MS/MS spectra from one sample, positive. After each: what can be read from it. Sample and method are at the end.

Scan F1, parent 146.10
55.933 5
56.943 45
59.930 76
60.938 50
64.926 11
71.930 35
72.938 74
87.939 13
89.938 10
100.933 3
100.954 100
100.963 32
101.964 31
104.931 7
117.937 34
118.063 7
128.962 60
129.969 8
Likely inorganic or metal-containing ion. Confidence 0.80. Retention 745 s.

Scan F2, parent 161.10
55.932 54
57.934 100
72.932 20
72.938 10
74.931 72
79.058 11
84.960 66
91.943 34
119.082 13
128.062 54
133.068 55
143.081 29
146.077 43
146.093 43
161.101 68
Likely inorganic or metal-containing ion. A better scan would help confirm this. Confidence 0.78. Retention 745 s.

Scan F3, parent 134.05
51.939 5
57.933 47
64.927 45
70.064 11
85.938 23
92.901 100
Likely inorganic or metal-containing ion. Confidence 0.80. Retention 744 s.

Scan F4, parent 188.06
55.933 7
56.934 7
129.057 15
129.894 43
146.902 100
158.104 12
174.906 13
Likely inorganic or metal-containing ion. Confidence 0.80. Retention 744 s.

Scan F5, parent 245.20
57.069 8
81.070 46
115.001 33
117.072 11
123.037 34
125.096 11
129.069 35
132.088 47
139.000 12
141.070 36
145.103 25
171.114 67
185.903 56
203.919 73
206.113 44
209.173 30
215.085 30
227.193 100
No formula scored well. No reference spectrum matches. The spectrum may be mixed. Retention 744 s.

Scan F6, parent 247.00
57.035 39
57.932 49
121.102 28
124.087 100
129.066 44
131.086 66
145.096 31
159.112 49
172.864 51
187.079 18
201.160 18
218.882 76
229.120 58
No formula scored well. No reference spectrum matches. Retention 744 s.

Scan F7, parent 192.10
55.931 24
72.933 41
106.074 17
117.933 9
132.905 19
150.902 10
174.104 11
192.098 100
Likely inorganic or metal-containing ion. A better scan would help confirm this. Confidence 0.78. Retention 745 s.

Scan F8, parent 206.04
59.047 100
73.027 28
Likely inorganic or metal-containing ion. A better scan would help confirm this. Confidence 0.78. Retention 744 s.

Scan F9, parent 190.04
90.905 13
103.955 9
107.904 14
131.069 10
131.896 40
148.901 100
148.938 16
Likely inorganic or metal-containing ion. Confidence 0.80. Retention 744 s.

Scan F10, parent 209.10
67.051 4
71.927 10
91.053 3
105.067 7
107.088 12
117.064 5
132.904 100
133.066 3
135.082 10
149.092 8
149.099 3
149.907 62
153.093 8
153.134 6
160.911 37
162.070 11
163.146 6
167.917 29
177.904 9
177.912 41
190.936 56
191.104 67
Likely inorganic or metal-containing ion. A better scan would help confirm this. Confidence 0.78. Retention 743 s.

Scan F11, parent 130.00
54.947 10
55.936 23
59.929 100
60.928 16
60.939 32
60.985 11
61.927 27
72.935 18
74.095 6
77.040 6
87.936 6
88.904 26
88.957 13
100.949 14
Likely inorganic or metal-containing ion. A better scan would help confirm this. Confidence 0.78. Retention 743 s.

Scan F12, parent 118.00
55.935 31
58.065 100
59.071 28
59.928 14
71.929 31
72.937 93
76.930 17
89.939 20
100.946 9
Likely inorganic or metal-containing ion. Confidence 0.80. Retention 743 s.

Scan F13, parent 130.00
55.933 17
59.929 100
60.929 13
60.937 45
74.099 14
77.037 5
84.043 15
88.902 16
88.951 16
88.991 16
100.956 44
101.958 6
Likely inorganic or metal-containing ion. Confidence 0.80. Retention 745 s.

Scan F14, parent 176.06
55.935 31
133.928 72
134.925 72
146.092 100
Likely inorganic or metal-containing ion. A better scan would help confirm this. Confidence 0.78. Retention 744 s.

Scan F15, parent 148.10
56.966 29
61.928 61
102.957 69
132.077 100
Likely inorganic or metal-containing ion. A better scan would help confirm this. Confidence 0.78. Retention 744 s.

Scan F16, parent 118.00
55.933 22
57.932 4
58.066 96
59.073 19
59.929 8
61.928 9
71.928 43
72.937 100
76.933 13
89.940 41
Likely inorganic or metal-containing ion. Confidence 0.80. Retention 745 s.

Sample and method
Species: Mus musculus
MS platform: ABI Sciex 5600 TripleTOF
Treatment: untreated control
Genotype: wild type
Material: serum
Sample: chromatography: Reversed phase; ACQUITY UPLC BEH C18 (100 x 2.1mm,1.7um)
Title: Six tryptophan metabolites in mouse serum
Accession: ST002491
